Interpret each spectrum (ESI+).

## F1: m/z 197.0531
69.0700:3 92.0470:10[C4H7NNa+ (loss of C2H3NO4)] 97.0645:5[C6H9O+ (loss of HN2NaO3)] 115.0759:3 136.0370:100[C5H7NNaO2+ (loss of CH3NO2)] 137.0604:2 137.0712:4 173.9610:2 179.0823:2 191.9712:3
Interpretation: C6H10N2NaO4+; most likely C6H10N2O4 as [M+Na]+. No structure assigned. (p = 0.70). Retention 181 s.
Chance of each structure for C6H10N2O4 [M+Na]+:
4-carbamoyloxybut-2-enyl carbamate, NC(=O)OCC=CCOC(N)=O: 0.36
not listed: 0.64

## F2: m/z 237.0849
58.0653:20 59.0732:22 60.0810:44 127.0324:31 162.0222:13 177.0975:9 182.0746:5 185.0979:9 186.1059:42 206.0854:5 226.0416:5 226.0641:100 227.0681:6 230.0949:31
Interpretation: Fragments with one fitting formula: 60.0810 C3H10N+, 58.0653 C3H8N+. Retention 147 s.

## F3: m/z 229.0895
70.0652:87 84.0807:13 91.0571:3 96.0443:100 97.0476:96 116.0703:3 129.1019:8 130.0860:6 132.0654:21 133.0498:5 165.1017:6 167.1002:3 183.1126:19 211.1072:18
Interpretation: The ion is C10H14NO5+. The selected precursor is its M+1 isotope peak. (p = 0.94). Retention 171 s.

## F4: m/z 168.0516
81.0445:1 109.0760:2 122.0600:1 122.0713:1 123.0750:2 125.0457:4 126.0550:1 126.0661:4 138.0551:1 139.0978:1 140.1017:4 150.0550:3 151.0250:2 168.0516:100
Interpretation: C5H6N5O2+; most likely C5H5N5O2 as [M+H]+. No structure assigned. Retention 158 s.

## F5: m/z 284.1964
136.0616:3 143.1178:100[C7H15N2O+ (loss of C7H11NO2)] 162.0218:8 163.0253:10 170.0924:2 206.0674:2 209.0555:2 238.0385:2
Interpretation: Best ion formula, uncertain: C14H26N3O3+. (p = 0.51). Retention 161 s.

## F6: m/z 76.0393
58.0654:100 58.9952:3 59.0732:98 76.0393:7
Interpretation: The ion is C2H6NO2+. Some main peaks are unassigned, so the spectrum may be mixed. Retention 196 s.

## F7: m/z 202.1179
70.0652:10[C4H8N+ (loss of C4H8N2O3)] 71.0492:2[C4H7O+ (loss of C4H9N3O2)] 71.0604:7[C3H7N2+ (loss of C5H9NO3)] 86.0603:1[C4H8NO+ (loss of C4H8N2O2)] 88.0756:2[C4H10NO+ (loss of C4H6N2O2)] 114.0550:8[C5H8NO2+ (loss of C3H8N2O)] 115.0392:1[C5H7O3+ (loss of C3H9N3)] 132.0655:13[C5H10NO3+ (loss of C3H6N2)] 140.1181:3[C7H14N3+ (loss of CH2O3)] 156.1136:2[C7H14N3O+ (loss of CH2O2)] 158.1290:2[C7H16N3O+ (loss of CO2)] 160.0011:1 184.1081:23[C8H14N3O2+ (loss of H2O)] 202.1189:100[C8H16N3O3+ precursor]
Interpretation: C8H16N3O3+; most likely C8H15N3O3 as [M+H]+. No structure assigned. (p = 0.74). Retention 184 s.
Chance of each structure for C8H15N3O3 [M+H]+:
2-Oxo-5-(3,3-dimethylguanidine-1-yl)pentanoic acid, CN(C)C(N)=NCCCC(=O)C(=O)O: 0.20
5-(3,3'-dimethylguanidino)-2-oxopentanoate, CN=C(NC)NCCCC(=O)C(=O)O: 0.09
not listed: 0.71

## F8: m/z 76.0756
58.0654:100[C3H8N+ (loss of H2O)] 58.9953:3 59.0732:91 76.0757:44[C3H10NO+ precursor]
Interpretation: Tentatively Trimethylamine N-oxide, C[N+](C)(C)[O-] (C3H9NO, [M+H]+). Class: Organonitrogen compounds. (p = 0.54). Retention 184 s.
Chance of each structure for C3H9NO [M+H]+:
Trimethylamine N-oxide, C[N+](C)(C)[O-]: 0.54
not listed: 0.46

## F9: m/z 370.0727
76.0392:11[C2H6NO2+] 142.0498:64[C6H8NO3+] 153.9989:100 174.0225:13[C6H8NO3S+ (loss of C5H12N2O4S)] 177.0327:21[C5H9N2O3S+ (loss of C6H11NO4S)] 177.9989:84 195.0253:8 199.0711:9[C8H11N2O4+ (loss of C3H9NO3S2)] 223.0203:55[C6H11N2O3S2+ (loss of C5H9NO4)] 249.0538:81[C8H13N2O5S+ (loss of C3H7NO2S)] 251.0694:9[C8H15N2O5S+ (loss of C3H5NO2S)] 295.0417:51[C9H15N2O5S2+ (loss of C2H5NO2)] 298.0521:8[C8H16N3O5S2+ (loss of C3H4O2)] 370.0735:18[C11H20N3O7S2+ precursor]
Interpretation: Best ion formula, uncertain: C11H20N3O7S2+. Another ion of the same compound would help confirm this. (p = 0.58). Retention 170 s.

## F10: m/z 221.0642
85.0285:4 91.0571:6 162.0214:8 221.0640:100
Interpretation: The ion is C7H10N4NaO3+. Another ion of the same compound would help confirm this. Retention 163 s.

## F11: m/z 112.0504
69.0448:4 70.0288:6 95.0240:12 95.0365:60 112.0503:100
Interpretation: C4H6N3O+; most likely C4H5N3O as [M+H]+. No structure assigned. Retention 161 s.

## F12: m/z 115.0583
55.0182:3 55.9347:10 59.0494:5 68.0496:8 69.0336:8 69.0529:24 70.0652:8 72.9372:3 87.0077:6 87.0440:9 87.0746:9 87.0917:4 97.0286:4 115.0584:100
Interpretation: The ion is C5H8NO2+. The selected precursor is its M+1 isotope peak. Retention 180 s.

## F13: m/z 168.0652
96.0443:27[C5H6NO+ (loss of C3H4O2)] 124.0392:98[C6H6NO2+ (loss of C2H4O)] 140.0341:3 140.0706:2 143.0325:5 144.1017:2 150.0185:100 168.0654:72[C8H10NO3+ precursor]
Interpretation: The ion is C8H10NO3+. (p = 0.99). Retention 165 s.

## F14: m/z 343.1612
70.0651:29[C4H8N+] 127.0865:100[C6H11N2O+] 153.9789:19 155.0813:86[C7H11N2O2+ (loss of C7H12N2O4)] 155.9949:14 170.0447:8[C7H8NO4+ (loss of C7H15N3O2)] 179.9942:14 189.0868:17[C7H13N2O4+ (loss of C7H10N2O2)] 209.0916:7[C10H13N2O3+ (loss of C4H10N2O3)] 220.0271:49 222.0238:41 222.0422:9 224.0382:12 243.0263:22
Interpretation: C14H23N4O6+; most likely C14H22N4O6 as [M+H]+. No structure assigned. (p = 0.78). Retention 170 s.
Chance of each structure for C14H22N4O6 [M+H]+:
NCC(=O)N1CCCC1C(=O)N1CC(O)CC1C(=O)NCC(=O)O (in silico): 0.07
NCC(=O)N1CCCC1C(=O)NCC(=O)N1CC(O)CC1C(=O)O: 0.06
not listed: 0.87

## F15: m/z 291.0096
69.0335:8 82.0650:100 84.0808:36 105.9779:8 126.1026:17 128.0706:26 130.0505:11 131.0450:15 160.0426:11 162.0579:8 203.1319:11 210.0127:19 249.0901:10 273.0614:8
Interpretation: Fragments with one fitting formula: 84.0808 C5H10N+, 82.0650 C5H8N+, 69.0335 C4H5O+. Candidate ion formulas, none certain: C9H11N2O5S2+ (score 0.08, explains 69%). Retention 171 s.

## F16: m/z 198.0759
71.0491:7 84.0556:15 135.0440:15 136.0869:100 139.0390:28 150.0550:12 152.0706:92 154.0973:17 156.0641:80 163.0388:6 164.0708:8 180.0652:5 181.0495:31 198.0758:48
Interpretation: The ion is C9H12NO4+. Retention 170 s.

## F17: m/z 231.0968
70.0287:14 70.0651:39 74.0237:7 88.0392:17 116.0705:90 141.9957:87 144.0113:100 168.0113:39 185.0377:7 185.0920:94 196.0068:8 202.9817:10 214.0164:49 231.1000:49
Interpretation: C9H15N2O5+; most likely C9H14N2O5 as [M+H]+. No structure assigned. Retention 190 s.

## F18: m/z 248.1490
60.0811:12[C3H10N+ (loss of C8H12O5)] 85.0284:13[C4H5O2+ (loss of C7H17NO3)] 87.0441:59[C4H7O2+ (loss of C7H15NO3)] 103.0390:28[C4H7O3+ (loss of C7H15NO2)] 228.9371:2 248.1493:100[C11H22NO5+ precursor]
Interpretation: A weak lead: CAR 4:0;O, C11H21NO5, [M+H]+. (p = 0.60). Retention 185 s.

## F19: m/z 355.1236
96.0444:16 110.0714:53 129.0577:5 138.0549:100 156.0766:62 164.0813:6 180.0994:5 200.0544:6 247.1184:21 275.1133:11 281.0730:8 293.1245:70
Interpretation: Fragments with one fitting formula: 164.0813 C8H10N3O+, 156.0766 C6H10N3O2+, 138.0549 C7H8NO2+, 110.0714 C5H8N3+, 96.0444 C5H6NO+. Retention 162 s.

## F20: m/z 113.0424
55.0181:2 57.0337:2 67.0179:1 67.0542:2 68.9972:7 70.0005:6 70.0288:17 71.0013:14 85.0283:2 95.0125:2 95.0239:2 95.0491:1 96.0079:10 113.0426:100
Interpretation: Fragments with one fitting formula: 67.0542 C5H7+. Retention 171 s.

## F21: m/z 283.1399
86.0600:24[C4H8NO+ (loss of C8H11N3O3)] 100.0754:3 110.0713:53[C5H8N3+ (loss of C7H11NO4)] 128.0705:4[C6H10NO2+ (loss of C6H9N3O2)] 156.0768:100[C6H10N3O2+ (loss of C6H9NO2)] 179.1291:3 221.1394:3 237.1338:15[C11H17N4O2+ (loss of CH2O2)] 265.0930:2 265.1288:7[C12H17N4O3+ (loss of H2O)] 265.1854:3 283.1397:37[C12H19N4O4+ precursor]
Interpretation: Tentatively CC(=O)NCCCC(=O)NC(Cc1cnc[nH]1)C(=O)O (C12H18N4O4, [M+H]+). Class: Carboxylic acids and derivatives. (p = 0.57). Retention 178 s.
Chance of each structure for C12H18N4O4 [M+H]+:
CC(=O)NCCCC(=O)NC(Cc1cnc[nH]1)C(=O)O: 0.57
not listed: 0.43

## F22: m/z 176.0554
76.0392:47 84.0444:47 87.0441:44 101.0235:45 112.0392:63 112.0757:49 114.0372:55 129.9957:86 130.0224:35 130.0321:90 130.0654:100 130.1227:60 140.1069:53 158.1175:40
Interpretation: C6H10NO5+; most likely C6H9NO5 as [M+H]+. No structure assigned. Retention 173 s.

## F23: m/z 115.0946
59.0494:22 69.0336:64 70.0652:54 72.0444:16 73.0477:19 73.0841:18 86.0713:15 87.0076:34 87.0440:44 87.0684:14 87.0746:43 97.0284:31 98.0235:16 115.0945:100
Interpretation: The ion is C6H12NO+. The selected precursor is its M+1 isotope peak. Retention 140 s.

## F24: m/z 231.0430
70.0287:14[C3H4NO+ (loss of C5H7NO3S)] 70.0651:40[C4H8N+ (loss of C4H3NO4S)] 74.0235:6[C2H4NO2+ (loss of C6H7NO2S)] 88.0393:9[C3H6NO2+ (loss of C5H5NO2S)] 116.0705:97[C5H10NO2+ (loss of C3HNO2S)] 141.9957:36[C5H4NO2S+ (loss of C3H7NO2)] 144.0113:41[C5H6NO2S+ (loss of C3H5NO2)] 144.0915:4 168.0113:15[C7H6NO2S+ (loss of CH5NO2)] 185.0379:4 185.0920:100 202.9819:5 214.0168:17[C8H8NO4S+ (loss of NH3)] 231.0441:16[C8H11N2O4S+ precursor]
Interpretation: C8H11N2O4S+; most likely C8H10N2O4S as [M+H]+. No structure assigned. Class: Carboxylic acids and derivatives. (p = 0.96). Retention 188 s.

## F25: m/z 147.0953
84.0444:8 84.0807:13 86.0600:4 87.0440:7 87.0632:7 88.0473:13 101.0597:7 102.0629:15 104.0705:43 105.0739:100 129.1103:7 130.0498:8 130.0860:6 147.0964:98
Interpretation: The ion is C5H12N3O2+. The selected precursor is its M+1 isotope peak. Retention 161 s.

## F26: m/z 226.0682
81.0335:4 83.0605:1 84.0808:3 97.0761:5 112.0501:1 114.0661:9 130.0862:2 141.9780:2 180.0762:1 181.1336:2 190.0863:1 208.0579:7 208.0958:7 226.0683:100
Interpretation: The ion is C8H13NNaO5+. Another ion of the same compound would help confirm this. Retention 173 s.

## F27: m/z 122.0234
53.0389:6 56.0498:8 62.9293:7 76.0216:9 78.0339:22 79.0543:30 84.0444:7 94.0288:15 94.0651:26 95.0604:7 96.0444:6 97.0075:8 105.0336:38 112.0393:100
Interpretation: The ion is C6H4NO2+. Another ion of the same compound would help confirm this. Retention 166 s.

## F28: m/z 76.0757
58.0654:100[C3H8N+ (loss of H2O)] 58.9953:5 59.0732:85 76.0757:42[C3H10NO+ precursor]
Interpretation: Likely Trimethylamine N-oxide, C[N+](C)(C)[O-] or a close isomer (C3H9NO, [M+H]+). Class: Organonitrogen compounds. (p = 0.70). Retention 177 s.
Chance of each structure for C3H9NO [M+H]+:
Trimethylamine N-oxide, C[N+](C)(C)[O-]: 0.38
not listed: 0.62

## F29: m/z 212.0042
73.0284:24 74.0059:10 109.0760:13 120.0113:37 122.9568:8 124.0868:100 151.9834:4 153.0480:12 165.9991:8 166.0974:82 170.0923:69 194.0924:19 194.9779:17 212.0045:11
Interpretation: Mass differences fit NH3 to 194.9779. Retention 160 s.

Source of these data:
Sample origin: Homo sapiens
Preparation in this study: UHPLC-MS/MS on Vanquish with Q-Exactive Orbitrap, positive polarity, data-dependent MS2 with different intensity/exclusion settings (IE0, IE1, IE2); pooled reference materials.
Material: urine
Treatment: nonsmokers
Method: LC-MS/MS positive, data-dependent MS2 setting IE1
Project: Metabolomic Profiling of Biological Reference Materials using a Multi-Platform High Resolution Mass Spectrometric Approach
